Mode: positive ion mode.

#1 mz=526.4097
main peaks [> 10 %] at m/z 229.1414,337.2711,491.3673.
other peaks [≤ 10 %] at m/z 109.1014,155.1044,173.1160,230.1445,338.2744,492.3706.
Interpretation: Ion formula C30H56NO6+; adduct and structure open. This scan alone may not settle the call. Elutes at 13.0 min.

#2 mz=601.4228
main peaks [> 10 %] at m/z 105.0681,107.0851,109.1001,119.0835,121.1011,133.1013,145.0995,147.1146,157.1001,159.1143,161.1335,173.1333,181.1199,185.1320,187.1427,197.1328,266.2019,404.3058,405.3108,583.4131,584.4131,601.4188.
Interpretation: Losses from the precursor: H2O to 583.4131. Low-mass fragments fit 173.1333 C13H17+, 161.1335 C12H17+, 133.1013 C10H13+, 121.1011 C9H13+, 107.0851 C8H11+. Ranked ion formulas (unconfirmed): C38H58NaO4+ (score 0.27, explains 91%). Elutes at 13.1 min.

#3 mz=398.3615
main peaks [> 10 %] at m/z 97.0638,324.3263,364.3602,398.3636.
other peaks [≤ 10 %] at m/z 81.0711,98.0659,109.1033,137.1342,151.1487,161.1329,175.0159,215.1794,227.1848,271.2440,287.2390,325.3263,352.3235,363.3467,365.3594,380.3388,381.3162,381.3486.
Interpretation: Ranked ion formulas (unconfirmed): C24H48NO3+ (score 0.79, explains 55%). If right, neutral C24H47NO3, [M+H]+. Assuming C24H48NO3+: assigned ions: 352.3235 C22H42NO2+, 324.3263 C21H42NO+, 215.1794 C16H23+, 161.1329 C12H17+, 151.1487 C11H19+, 97.0638 C6H9O+, 81.0711 C6H9+. Elutes at 13.1 min.

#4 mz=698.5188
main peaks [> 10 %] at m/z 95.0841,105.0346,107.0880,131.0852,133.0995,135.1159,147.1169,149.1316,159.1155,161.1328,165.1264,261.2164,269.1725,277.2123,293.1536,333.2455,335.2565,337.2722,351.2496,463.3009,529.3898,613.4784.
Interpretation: Low-mass fragments fit 161.1328 C12H17+, 147.1169 C11H15+, 131.0852 C10H11+. Elutes at 13.2 min.

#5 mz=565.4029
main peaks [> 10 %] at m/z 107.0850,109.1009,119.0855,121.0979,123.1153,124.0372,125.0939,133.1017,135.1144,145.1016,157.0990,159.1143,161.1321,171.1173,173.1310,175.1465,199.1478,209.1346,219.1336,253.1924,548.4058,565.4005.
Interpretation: Ion formula C40H53O2+; adduct and structure open. This ion alone may not settle the call. Elutes at 13.2 min.

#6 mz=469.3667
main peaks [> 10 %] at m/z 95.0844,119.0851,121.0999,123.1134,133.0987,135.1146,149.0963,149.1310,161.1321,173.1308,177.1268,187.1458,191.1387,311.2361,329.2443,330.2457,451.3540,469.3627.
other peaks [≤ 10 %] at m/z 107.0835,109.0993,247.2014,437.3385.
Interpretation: Low-mass fragments fit 161.1321 C12H17+, 119.0851 C9H11+. Elutes at 13.2 min.

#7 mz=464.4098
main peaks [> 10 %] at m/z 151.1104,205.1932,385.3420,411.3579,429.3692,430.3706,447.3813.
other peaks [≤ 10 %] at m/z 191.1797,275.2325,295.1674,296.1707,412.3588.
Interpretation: Ion formula C29H54NO3+; adduct and structure open. This scan alone may not settle the call. Elutes at 13.3 min.

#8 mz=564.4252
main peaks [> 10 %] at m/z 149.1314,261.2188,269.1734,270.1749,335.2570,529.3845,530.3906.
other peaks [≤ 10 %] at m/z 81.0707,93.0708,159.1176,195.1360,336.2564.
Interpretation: Ion formula probably C33H58NO6+. Elutes at 13.3 min.
Peaks: 81.0707 C6H9+ | 93.0708 C7H9+ | 149.1314 C11H17+ | 159.1176 C12H15+ | 269.1734 C15H25O4+ | 335.2570 C21H35O3+ | 529.3845 C33H53O5+ (loss of H2O + NH3)

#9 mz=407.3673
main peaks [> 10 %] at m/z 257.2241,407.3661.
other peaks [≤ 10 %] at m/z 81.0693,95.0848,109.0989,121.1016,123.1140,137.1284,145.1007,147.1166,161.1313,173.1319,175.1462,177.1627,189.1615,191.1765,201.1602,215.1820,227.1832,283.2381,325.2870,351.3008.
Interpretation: Ion formula probably C30H47+. Elutes at 13.4 min.

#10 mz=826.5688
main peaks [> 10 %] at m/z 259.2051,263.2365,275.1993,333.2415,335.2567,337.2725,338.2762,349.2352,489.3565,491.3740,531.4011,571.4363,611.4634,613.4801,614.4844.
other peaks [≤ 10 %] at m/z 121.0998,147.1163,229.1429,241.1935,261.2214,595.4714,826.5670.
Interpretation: Low-mass fragments fit 147.1163 C11H15+. Elutes at 13.4 min.

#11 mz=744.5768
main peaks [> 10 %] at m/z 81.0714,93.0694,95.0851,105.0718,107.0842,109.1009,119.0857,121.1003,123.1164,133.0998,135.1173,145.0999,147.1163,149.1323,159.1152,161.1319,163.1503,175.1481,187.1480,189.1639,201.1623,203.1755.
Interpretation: Ion formula probably C45H78NO7+. Elutes at 13.4 min.
Peaks: 93.0694 C7H9+ | 95.0851 C7H11+ | 109.1009 C8H13+ | 119.0857 C9H11+ | 121.1003 C9H13+ | 123.1164 C9H15+ | 135.1173 C10H15+ | 145.0999 C11H13+ | 147.1163 C11H15+ | 149.1323 C11H17+ | 161.1319 C12H17+ | 175.1481 C13H19+ | 187.1480 C14H19+ | 189.1639 C14H21+ | 201.1623 C15H21+

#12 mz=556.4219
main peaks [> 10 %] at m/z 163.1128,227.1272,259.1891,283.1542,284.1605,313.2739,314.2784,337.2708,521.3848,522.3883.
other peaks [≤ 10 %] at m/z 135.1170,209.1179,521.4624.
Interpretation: Ion formula probably C31H58NO7+. Elutes at 13.5 min.
Peaks: 135.1170 C10H15+ | 163.1128 C11H15O+ | 209.1179 C12H17O3+ | 227.1272 C12H19O4+ | 259.1891 C14H27O4+ | 283.1542 C15H23O5+ | 313.2739 C19H37O3+ | 521.3848 C31H53O6+ (loss of H2O + NH3)

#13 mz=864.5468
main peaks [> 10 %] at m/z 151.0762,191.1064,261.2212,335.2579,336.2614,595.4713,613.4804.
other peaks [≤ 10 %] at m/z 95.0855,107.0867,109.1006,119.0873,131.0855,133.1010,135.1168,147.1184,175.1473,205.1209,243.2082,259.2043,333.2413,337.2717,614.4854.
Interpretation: Low-mass fragments fit 135.1168 C10H15+, 133.1010 C10H13+, 131.0855 C10H11+, 95.0855 C7H11+. Elutes at 13.5 min.

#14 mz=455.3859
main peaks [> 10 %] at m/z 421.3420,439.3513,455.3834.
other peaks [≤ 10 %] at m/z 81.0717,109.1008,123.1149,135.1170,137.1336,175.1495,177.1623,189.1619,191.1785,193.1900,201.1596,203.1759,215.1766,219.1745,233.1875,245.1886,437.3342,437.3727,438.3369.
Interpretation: Low-mass fragments fit 137.1336 C10H17+, 135.1170 C10H15+, 109.1008 C8H13+. Elutes at 13.6 min.

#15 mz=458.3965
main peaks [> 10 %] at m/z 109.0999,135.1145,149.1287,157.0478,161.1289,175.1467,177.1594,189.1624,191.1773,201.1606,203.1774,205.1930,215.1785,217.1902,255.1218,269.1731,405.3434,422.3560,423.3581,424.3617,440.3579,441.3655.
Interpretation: Ion formula C30H52NO2+; adduct and structure open. This scan alone may not settle the call. Elutes at 13.6 min.

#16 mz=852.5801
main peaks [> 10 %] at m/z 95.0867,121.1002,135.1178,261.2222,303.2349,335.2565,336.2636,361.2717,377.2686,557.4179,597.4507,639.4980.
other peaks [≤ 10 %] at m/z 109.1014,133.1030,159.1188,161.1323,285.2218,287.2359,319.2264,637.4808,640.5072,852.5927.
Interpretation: Low-mass fragments fit 161.1323 C12H17+, 135.1178 C10H15+, 109.1014 C8H13+, 95.0867 C7H11+. Elutes at 13.6 min.

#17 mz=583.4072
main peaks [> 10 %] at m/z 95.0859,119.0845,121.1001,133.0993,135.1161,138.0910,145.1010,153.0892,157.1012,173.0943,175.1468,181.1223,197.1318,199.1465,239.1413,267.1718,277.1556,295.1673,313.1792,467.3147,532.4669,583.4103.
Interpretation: Low-mass fragments fit 157.1012 C12H13+, 145.1010 C11H13+, 95.0859 C7H11+. Elutes at 13.7 min.

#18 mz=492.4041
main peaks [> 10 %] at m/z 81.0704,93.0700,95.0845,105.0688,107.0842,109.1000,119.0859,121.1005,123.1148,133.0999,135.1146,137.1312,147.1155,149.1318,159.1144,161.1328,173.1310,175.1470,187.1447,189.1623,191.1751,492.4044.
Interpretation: C30H54NO4+; most likely C30H50O4 as [M+NH4]+. No structure assigned. Class: Prenol lipids. Elutes at 13.7 min.
Chance of each structure for C30H50O4 [M+NH4]+: 0.34 eichlerianic acid, C=C(C)C1CCC2(C)C(CCC3C(C4(C)CCC(C(C)(C)O)O4)CCC32C)C1(C)CCC(=O)O | 0.05 CC(C)=CCCC(C)=CCCC(C)=CCCC=C(C)CC=CC1(C)CCC(C(C)(C)OO)OO1 | 0.05 C=C(C)C(=O)CCC(C)(O)C1CCC2(C)C1C(O)CC1C3(C)CCC(O)C(C)(C)C3CCC12C | 0.56 not listed
Peaks: 81.0704 C6H9+ | 93.0700 C7H9+ | 95.0845 C7H11+ | 105.0688 C8H9+ | 109.1000 C8H13+ | 119.0859 C9H11+ | 121.1005 C9H13+ | 133.0999 C10H13+ | 137.1312 C10H17+ | 149.1318 C11H17+ | 161.1328 C12H17+ | 175.1470 C13H19+ | 189.1623 C14H21+ | 492.4044 C30H54NO4+ (precursor)

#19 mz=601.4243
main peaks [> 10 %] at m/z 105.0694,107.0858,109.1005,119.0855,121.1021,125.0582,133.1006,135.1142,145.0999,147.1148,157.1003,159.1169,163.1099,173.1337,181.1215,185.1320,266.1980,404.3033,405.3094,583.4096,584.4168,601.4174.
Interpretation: Low-mass fragments fit 173.1337 C13H17+, 159.1169 C12H15+, 121.1021 C9H13+, 119.0855 C9H11+, 107.0858 C8H11+, 105.0694 C8H9+. Elutes at 13.7 min.

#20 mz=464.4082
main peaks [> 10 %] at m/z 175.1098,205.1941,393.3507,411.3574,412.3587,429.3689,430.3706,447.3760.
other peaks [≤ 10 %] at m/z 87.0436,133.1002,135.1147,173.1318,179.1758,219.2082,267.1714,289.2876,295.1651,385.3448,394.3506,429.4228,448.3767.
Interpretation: Ion formula probably C29H54NO3+. This ion alone may not settle the call. Elutes at 13.7 min.

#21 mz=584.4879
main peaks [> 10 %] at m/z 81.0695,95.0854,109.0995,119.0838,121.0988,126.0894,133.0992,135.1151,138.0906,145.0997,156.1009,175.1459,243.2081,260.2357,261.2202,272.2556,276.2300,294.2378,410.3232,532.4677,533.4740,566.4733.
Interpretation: C34H66NO6+; most likely C34H65NO6 as [M+H]+. No structure assigned. Elutes at 13.7 min.
Peaks: 81.0695 C6H9+ | 95.0854 C7H11+ | 138.0906 C8H12NO+ | 156.1009 C8H14NO2+ | 260.2357 C18H30N+ | 261.2202 C18H29O+ | 410.3232 C24H44NO4+ | 566.4733 C34H64NO5+ (loss of H2O)

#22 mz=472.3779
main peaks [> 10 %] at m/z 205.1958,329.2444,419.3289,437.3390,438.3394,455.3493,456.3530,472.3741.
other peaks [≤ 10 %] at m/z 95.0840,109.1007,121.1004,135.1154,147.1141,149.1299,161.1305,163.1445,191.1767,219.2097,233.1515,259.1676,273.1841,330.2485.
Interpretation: C30H50NO3+; most likely C30H46O3 as [M+NH4]+. No structure assigned. Elutes at 13.7 min.
Peaks: 109.1007 C8H13+ | 121.1004 C9H13+ | 205.1958 C15H25+ | 219.2097 C16H27+ | 259.1676 C17H23O2+ | 273.1841 C18H25O2+ | 419.3289 C30H43O+ (loss of 2 H2O + NH3) | 437.3390 C30H45O2+ (loss of H2O + NH3) | 455.3493 C30H47O3+ (loss of NH3) | 472.3741 C30H50NO3+ (precursor)

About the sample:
Source: Euphorbia cyparissias
MS platform: Maxis II q-TOF
Preparation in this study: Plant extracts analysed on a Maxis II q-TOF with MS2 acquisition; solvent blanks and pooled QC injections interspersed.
Data set: Various plant parts
